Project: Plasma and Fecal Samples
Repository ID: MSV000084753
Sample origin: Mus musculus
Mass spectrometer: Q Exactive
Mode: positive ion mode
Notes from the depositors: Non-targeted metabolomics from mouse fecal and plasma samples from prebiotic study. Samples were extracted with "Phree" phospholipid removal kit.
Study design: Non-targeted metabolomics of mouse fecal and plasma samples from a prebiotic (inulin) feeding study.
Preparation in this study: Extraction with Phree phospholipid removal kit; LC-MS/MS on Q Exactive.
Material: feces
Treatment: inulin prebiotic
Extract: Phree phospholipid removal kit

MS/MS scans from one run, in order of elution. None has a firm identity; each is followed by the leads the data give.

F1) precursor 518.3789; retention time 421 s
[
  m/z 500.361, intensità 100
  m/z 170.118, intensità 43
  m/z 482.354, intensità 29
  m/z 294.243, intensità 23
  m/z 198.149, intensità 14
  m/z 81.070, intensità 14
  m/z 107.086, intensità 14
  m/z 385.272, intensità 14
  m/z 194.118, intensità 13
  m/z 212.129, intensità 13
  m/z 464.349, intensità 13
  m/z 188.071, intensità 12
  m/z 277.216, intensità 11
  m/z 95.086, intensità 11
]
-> Precursor loses 3 H2O to 464.349. Fragments with one fitting formula: 107.086 C8H11+, 95.086 C7H11+, 81.070 C6H9+.

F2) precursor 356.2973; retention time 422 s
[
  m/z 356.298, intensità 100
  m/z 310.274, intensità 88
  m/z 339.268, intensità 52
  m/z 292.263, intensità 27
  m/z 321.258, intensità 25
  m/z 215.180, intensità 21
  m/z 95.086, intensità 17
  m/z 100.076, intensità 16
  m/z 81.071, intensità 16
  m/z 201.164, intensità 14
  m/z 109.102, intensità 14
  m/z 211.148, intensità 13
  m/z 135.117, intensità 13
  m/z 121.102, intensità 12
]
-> Likely formula C24H41NO3 ([M+H-2H2O]+, ion C24H38NO+). Likely class: Steroids and steroid derivatives.
Peaks: 81.071: C6H9+ | 95.086: C7H11+ | 100.076: C5H10NO+ | 109.102: C8H13+ | 121.102: C9H13+ | 135.117: C10H15+ | 201.164: C15H21+ | 211.148: C16H19+ | 215.180: C16H23+ | 292.263: C19H34NO+ (C5H4 lost) | 321.258: C24H33+ (H2O + NH3 lost) | 339.268: C24H35O+ (NH3 lost) | 356.298: precursor
Possible structures (probability): CC(CCC(N)=O)C1CCC2C3CC(O)C4CC(O)CCC4(C)C3CCC12C as [M+H-2H2O]+ (in silico) (0.08) | CC(CCC(N)=O)C1CCC2C3C(O)CC4CC(O)CCC4(C)C3CCC12C as [M+H-2H2O]+ (0.04) | CC(CCC(N)=O)C1CCC2C3CC=C4CC(O)CCC4(C)C3CCC12C as [M+H-H2O]+ (0.03) | not listed (0.85)

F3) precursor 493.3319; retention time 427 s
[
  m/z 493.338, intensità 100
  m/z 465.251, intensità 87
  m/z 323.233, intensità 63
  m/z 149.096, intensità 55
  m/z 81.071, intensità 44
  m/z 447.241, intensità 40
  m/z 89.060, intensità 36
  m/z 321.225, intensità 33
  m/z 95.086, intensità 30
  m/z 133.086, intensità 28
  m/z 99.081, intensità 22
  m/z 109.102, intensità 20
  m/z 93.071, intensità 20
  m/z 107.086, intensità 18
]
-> Fragments with one fitting formula: 109.102 C8H13+, 107.086 C8H11+, 99.081 C6H11O+, 95.086 C7H11+, 93.071 C7H9+, 89.060 C4H9O2+, 81.071 C6H9+.

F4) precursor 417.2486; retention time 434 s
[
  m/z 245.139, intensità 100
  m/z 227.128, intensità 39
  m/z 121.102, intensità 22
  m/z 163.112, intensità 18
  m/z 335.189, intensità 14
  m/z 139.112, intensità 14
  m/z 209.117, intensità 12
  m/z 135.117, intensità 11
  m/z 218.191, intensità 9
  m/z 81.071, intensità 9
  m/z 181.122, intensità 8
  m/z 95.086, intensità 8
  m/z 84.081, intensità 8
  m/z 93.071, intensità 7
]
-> Likely formula C21H36O8 ([M+H]+, ion C21H37O8+).
Peaks: 81.071: C6H9+ | 93.071: C7H9+ | 95.086: C7H11+ | 121.102: C9H13+ | 135.117: C10H15+ | 139.112: C9H15O+ | 163.112: C11H15O+ | 181.122: C11H17O2+ | 209.117: C12H17O3+ | 227.128: C12H19O4+ | 245.139: C12H21O5+
Possible structures for C21H36O8 [M+H]+ (probability): 4-O-Methylbotcinolide, CCCCC(O)C=CC(=O)OC1C(C)OC(=O)C(C)C(O)C(C)(OC)C(O)C1C (0.13) | CCCCC(O)C=CC(=O)OC1C(C)OC(C)(C(O)C(C)C(=O)OC)C(O)C1C (0.07) | CCCCCC(O)C=CC(=O)OC1C(C)OC(C)(C(O)C(C)C(=O)O)C(O)C1C (in silico) (0.04) | not listed (0.76)

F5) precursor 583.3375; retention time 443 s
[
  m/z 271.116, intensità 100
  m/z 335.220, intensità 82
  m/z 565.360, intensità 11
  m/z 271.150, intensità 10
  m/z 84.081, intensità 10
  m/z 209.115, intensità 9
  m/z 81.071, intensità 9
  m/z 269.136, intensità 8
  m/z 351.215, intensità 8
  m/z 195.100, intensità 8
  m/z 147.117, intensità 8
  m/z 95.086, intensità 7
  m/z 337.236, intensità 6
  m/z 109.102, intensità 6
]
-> Fragments with one fitting formula: 147.117 C11H15+, 109.102 C8H13+, 95.086 C7H11+, 84.081 C5H10N+, 81.071 C6H9+.

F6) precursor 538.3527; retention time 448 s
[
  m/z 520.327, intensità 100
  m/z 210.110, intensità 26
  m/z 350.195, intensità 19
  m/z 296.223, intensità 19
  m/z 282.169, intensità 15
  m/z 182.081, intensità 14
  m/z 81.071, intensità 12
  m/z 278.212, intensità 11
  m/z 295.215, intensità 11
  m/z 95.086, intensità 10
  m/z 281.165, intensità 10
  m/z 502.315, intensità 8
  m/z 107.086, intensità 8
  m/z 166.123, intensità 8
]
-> Tentative composition C33H48NO5+. Another ion of the same compound would help confirm this.

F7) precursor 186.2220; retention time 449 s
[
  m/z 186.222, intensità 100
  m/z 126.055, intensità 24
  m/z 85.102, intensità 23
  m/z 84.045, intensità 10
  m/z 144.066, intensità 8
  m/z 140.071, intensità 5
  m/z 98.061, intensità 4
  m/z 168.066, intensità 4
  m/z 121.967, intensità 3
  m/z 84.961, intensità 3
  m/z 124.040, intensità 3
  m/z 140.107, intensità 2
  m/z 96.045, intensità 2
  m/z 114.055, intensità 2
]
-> Ion formula C12H28N+; adduct and structure open.

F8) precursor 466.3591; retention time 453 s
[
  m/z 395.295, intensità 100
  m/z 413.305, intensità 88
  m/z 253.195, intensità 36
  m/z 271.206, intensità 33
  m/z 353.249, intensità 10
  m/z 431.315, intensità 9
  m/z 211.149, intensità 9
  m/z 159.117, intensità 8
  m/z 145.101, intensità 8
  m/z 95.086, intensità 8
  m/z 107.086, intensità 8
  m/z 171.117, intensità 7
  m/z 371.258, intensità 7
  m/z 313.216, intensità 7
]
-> Fragments with one fitting formula: 171.117 C13H15+, 159.117 C12H15+, 145.101 C11H13+, 107.086 C8H11+, 95.086 C7H11+.

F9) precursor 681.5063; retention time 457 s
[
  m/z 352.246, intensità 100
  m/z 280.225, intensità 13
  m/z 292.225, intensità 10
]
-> Tentative composition C36H70N2NaO8+. Another ion of the same compound would help confirm this.
Peaks: 280.225: C15H31NNaO2+ | 292.225: C16H31NNaO2+ | 352.246: C18H35NNaO4+

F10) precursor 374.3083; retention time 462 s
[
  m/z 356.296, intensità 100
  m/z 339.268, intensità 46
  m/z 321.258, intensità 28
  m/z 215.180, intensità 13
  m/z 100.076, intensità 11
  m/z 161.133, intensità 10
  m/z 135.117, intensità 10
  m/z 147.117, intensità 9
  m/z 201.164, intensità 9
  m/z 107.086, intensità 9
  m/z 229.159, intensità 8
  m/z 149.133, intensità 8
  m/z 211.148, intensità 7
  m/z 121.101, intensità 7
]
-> Fragments with one fitting formula: 161.133 C12H17+, 149.133 C11H17+, 147.117 C11H15+, 135.117 C10H15+, 121.101 C9H13+, 107.086 C8H11+, 100.076 C5H10NO+.

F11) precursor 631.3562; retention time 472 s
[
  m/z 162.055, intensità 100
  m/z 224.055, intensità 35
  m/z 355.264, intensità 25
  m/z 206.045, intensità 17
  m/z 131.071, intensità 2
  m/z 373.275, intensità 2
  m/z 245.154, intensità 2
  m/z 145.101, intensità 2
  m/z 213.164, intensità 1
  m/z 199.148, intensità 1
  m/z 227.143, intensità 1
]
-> Likely formula C34H47NO9 ([M+NH4]+, ion C34H51N2O9+). Likely class: Steroids and steroid derivatives.
Peaks: 162.055: C9H8NO2+ | 206.045: C10H8NO4+ | 224.055: C10H10NO5+ | 355.264: C24H35O2+

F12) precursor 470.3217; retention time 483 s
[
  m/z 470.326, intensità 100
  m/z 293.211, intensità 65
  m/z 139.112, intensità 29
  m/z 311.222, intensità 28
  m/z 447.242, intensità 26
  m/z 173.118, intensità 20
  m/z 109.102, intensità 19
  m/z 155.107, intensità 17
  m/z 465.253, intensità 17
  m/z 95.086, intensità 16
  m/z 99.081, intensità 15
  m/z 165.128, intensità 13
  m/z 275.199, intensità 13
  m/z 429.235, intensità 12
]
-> Formula candidates: C24H44N3O6+ 0.21. Fragments with one fitting formula: 173.118 C9H17O3+, 165.128 C11H17O+, 109.102 C8H13+, 99.081 C6H11O+, 95.086 C7H11+.

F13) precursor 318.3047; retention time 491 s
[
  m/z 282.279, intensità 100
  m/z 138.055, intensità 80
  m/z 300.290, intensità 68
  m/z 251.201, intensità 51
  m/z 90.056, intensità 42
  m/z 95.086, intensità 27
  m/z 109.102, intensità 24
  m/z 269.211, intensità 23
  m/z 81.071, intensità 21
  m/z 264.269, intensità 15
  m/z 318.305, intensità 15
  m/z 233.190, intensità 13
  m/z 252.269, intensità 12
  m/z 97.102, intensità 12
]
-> Fragments with one fitting formula: 109.102 C8H13+, 97.102 C7H13+, 95.086 C7H11+, 90.056 C3H8NO2+, 81.071 C6H9+.

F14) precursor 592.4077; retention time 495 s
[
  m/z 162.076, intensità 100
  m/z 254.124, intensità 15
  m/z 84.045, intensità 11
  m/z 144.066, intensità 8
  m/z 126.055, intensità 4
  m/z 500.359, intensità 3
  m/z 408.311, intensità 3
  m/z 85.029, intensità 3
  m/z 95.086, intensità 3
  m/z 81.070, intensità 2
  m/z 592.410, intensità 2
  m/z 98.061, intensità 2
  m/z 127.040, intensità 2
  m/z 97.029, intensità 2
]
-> Formula candidates: C30H58NO10+ 0.16. Fragments with one fitting formula: 144.066 C6H10NO3+, 84.045 C4H6NO+.

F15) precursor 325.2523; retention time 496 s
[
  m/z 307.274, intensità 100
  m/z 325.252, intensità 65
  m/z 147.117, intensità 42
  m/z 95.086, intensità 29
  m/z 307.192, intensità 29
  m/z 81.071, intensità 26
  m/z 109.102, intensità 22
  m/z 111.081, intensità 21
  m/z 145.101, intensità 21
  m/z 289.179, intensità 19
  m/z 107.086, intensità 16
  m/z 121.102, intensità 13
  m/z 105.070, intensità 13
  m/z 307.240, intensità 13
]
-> Ion formula C23H33O+; adduct and structure open. A better scan would help confirm this.
Peaks: 81.071: C6H9+ | 95.086: C7H11+ | 105.070: C8H9+ | 107.086: C8H11+ | 109.102: C8H13+ | 111.081: C7H11O+ | 121.102: C9H13+ | 145.101: C11H13+ | 147.117: C11H15+ | 325.252: precursor

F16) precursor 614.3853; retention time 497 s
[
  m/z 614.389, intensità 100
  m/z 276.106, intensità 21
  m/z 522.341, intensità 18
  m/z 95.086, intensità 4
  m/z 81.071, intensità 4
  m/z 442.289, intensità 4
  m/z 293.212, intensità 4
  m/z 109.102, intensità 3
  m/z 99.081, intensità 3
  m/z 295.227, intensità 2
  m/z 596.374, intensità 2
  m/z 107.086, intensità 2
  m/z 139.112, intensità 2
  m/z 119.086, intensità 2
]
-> Precursor loses H2O to 596.374. Fragments with one fitting formula: 139.112 C9H15O+, 119.086 C9H11+, 109.102 C8H13+, 107.086 C8H11+, 99.081 C6H11O+, 95.086 C7H11+, 81.071 C6H9+.

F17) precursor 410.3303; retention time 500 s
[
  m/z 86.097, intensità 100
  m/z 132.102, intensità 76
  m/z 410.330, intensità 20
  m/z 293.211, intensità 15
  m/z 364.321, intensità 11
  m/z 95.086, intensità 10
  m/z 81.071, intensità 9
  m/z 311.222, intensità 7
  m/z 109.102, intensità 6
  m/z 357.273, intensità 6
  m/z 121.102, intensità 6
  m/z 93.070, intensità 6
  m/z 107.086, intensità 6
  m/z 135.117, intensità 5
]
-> Fragments with one fitting formula: 135.117 C10H15+, 132.102 C6H14NO2+, 121.102 C9H13+, 109.102 C8H13+, 107.086 C8H11+, 95.086 C7H11+, 93.070 C7H9+, 86.097 C5H12N+, 81.071 C6H9+.

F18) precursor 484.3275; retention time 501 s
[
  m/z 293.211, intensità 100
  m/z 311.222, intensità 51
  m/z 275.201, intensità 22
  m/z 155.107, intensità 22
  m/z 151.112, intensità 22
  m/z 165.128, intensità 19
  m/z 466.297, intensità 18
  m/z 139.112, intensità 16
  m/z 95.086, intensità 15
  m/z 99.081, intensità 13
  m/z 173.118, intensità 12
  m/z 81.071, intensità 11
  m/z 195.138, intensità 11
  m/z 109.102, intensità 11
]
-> Formula candidates: C26H46NO7+ 0.83. If C26H46NO7+: fragments: 311.222 C18H31O4+, 293.211 C18H29O3+, 275.201 C18H27O2+, 195.138 C12H19O2+, 173.118 C9H17O3+, 165.128 C11H17O+, 155.107 C9H15O2+, 151.112 C10H15O+, 139.112 C9H15O+, 109.102 C8H13+, 99.081 C6H11O+, 95.086 C7H11+, 81.071 C6H9+.

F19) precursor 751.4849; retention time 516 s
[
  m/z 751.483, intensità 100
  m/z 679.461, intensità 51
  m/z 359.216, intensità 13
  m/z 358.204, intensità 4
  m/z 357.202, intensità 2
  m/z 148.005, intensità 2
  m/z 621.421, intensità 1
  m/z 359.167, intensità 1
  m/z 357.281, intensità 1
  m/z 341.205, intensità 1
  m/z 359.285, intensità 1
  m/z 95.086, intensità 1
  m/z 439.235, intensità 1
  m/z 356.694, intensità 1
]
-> Tentative composition C36H72NaO14+. Another ion of the same compound would help confirm this.

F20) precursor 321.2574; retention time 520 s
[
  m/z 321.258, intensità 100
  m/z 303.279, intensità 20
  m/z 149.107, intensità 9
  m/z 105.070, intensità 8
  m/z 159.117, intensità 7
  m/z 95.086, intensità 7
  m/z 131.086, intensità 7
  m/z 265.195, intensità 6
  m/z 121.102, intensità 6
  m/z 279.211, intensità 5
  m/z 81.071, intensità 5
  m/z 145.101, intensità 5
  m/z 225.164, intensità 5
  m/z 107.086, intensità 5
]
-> Tentative composition C24H33+. The call may need more than this one scan.
Peaks: 81.071: C6H9+ | 95.086: C7H11+ | 105.070: C8H9+ | 107.086: C8H11+ | 121.102: C9H13+ | 131.086: C10H11+ | 145.101: C11H13+ | 159.117: C12H15+ | 225.164: C17H21+ (C7H12 lost) | 265.195: C20H25+ (C4H8 lost) | 279.211: C21H27+ (C3H6 lost) | 321.258: precursor
Possible structures for C24H36O2 [M+H-2H2O]+ (probability): CC12CCC(O)CC1=CC(O)C1C2CCC2(C)C(C3=CCCC3)CCC12 (0.20) | CC#CC(C)(O)C1CCC2C3CC=C4CC(O)CCC4(C)C3CCC21C (0.04) | CC12CCC(C3=CCCC3)CC1=CC(O)C1C2CCC2(C)C(O)CCC12 (0.04) | not listed (0.72)

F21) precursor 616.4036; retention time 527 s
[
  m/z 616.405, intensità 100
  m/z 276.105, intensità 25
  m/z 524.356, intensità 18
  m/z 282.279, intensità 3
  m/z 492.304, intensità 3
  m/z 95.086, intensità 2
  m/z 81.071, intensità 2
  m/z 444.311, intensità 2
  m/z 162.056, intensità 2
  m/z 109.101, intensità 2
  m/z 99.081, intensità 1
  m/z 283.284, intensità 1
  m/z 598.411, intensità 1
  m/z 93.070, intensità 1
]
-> Formula candidates: C30H59NNaO10+ 0.11. Fragments with one fitting formula: 109.101 C8H13+, 99.081 C6H11O+, 95.086 C7H11+, 81.071 C6H9+.

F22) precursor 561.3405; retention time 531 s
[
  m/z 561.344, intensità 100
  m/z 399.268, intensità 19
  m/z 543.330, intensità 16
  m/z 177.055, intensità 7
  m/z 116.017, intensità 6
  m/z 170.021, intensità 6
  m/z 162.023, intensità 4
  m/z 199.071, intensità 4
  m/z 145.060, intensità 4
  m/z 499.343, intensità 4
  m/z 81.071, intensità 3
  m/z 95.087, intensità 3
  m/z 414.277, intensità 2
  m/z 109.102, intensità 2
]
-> Tentative composition C30H50NaO8+.
Peaks: 81.071: C6H9+ | 95.087: C7H11+ | 109.102: C8H13+ | 170.021: C7H6O5+• | 177.055: C10H9O3+ | 414.277: C24H39NaO4+• | 543.330: C30H48NaO7+ (H2O lost) | 561.344: precursor

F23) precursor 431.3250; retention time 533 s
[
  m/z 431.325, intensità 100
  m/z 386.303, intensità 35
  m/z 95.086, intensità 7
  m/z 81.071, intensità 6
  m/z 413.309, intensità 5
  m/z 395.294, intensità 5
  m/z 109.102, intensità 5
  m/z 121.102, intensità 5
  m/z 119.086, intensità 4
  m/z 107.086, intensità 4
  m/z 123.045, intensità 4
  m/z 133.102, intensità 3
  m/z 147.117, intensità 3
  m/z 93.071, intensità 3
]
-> Likely the lipid FA 18:2 amide of lysine (C24H44N2O3, [M+Na]+). Another ion of the same compound would help confirm this.
Peaks: 81.071: C6H9+ | 93.071: C7H9+ | 95.086: C7H11+ | 107.086: C8H11+ | 109.102: C8H13+ | 119.086: C9H11+ | 121.102: C9H13+ | 123.045: C7H7O2+ | 133.102: C10H13+ | 147.117: C11H15+ | 386.303: C23H41NNaO2+ (CH3NO lost) | 431.325: precursor

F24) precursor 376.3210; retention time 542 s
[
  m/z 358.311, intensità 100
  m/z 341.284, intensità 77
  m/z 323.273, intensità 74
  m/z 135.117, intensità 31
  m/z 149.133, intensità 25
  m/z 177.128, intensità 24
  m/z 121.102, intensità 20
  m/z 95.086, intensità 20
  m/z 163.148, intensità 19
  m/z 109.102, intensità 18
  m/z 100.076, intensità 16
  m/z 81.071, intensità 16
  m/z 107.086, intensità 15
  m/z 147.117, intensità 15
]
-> [M+H]+ of C24H41NO2; a weak lead is CC(CCC(N)=O)C1CCC2C3CCC4CC(O)CCC4(C)C3CCC12C or something close to it. Likely class: Steroids and steroid derivatives.
Peaks: 81.071: C6H9+ | 95.086: C7H11+ | 100.076: C5H10NO+ | 107.086: C8H11+ | 109.102: C8H13+ | 121.102: C9H13+ | 135.117: C10H15+ | 147.117: C11H15+ | 149.133: C11H17+ | 163.148: C12H19+ | 177.128: C12H17O+ | 323.273: C24H35+ (2 H2O + NH3 lost) | 341.284: C24H37O+ (H2O + NH3 lost) | 358.311: C24H40NO+ (H2O lost)
Possible structures for C24H41NO2 [M+H]+ (probability): CC(CCC(N)=O)C1CCC2C3CCC4CC(O)CCC4(C)C3CCC12C (0.36) | CC(CCC(N)=O)C1CCC2C3C(O)CC4CCCCC4(C)C3CCC12C (0.13) | not listed (0.51)

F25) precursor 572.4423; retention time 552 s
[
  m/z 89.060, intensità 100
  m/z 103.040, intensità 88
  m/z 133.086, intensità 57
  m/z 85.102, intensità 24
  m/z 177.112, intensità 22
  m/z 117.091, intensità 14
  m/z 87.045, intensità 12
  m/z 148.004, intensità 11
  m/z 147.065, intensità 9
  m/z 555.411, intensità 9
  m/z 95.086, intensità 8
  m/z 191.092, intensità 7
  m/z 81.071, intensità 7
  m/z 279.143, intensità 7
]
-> Fragments with one fitting formula: 133.086 C6H13O3+, 117.091 C6H13O2+, 103.040 C4H7O3+, 95.086 C7H11+, 89.060 C4H9O2+, 87.045 C4H7O2+, 85.102 C6H13+, 81.071 C6H9+.

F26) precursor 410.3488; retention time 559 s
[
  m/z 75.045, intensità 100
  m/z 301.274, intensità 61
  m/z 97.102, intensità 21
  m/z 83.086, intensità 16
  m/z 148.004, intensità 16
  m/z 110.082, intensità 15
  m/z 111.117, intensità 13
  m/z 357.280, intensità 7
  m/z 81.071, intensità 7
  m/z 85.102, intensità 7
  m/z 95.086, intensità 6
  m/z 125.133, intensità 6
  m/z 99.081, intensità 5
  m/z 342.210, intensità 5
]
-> Fragments with one fitting formula: 125.133 C9H17+, 111.117 C8H15+, 99.081 C6H11O+, 97.102 C7H13+, 95.086 C7H11+, 85.102 C6H13+, 83.086 C6H11+, 81.071 C6H9+, 75.045 C3H7O2+.

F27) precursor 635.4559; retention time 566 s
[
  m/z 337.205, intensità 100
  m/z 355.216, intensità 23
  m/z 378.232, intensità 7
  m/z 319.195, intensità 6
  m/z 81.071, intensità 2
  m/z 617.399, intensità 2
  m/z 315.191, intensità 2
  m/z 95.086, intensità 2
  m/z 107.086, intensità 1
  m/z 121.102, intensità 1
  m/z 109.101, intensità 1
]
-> Formula candidates: C43H59N2O2+ 0.09.

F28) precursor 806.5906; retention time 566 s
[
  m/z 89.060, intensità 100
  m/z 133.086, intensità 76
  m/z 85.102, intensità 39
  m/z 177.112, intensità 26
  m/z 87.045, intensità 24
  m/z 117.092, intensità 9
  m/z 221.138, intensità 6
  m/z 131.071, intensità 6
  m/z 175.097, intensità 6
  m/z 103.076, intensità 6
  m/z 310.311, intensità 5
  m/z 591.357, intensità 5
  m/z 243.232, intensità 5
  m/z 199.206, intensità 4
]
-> Fragments with one fitting formula: 133.086 C6H13O3+, 131.071 C6H11O3+, 117.092 C6H13O2+, 103.076 C5H11O2+, 89.060 C4H9O2+, 87.045 C4H7O2+, 85.102 C6H13+.

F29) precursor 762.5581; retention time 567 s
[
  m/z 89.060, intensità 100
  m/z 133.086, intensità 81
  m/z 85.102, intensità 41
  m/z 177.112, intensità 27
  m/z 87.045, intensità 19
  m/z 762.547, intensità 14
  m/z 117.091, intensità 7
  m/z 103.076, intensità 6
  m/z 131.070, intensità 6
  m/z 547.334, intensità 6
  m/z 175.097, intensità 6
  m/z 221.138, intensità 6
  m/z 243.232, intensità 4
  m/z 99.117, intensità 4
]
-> Tentative composition C37H80NO14+. Likely class: Organooxygen compounds.
Peaks: 85.102: C6H13+ | 87.045: C4H7O2+ | 89.060: C4H9O2+ | 99.117: C7H15+ | 103.076: C5H11O2+ | 117.091: C6H13O2+ | 131.070: C6H11O3+ | 133.086: C6H13O3+ | 175.097: C8H15O4+ | 177.112: C8H17O4+ | 221.138: C10H21O5+ | 243.232: C15H31O2+ | 547.334: C24H51O13+
Possible structures for C37H76O14 [M+NH4]+ (probability): CCCCCCCCCCOCC(C)OCCOCCOCCOCCOCCOCCOCCOCCOCCOCCOCCOCCO (in silico) (0.12) | CCCCCCCCCCCOCCOCCOCCOCCOCCOCCOCCOCCOCCOCCOCCOCCOCCO (0.03) | not listed (0.85)
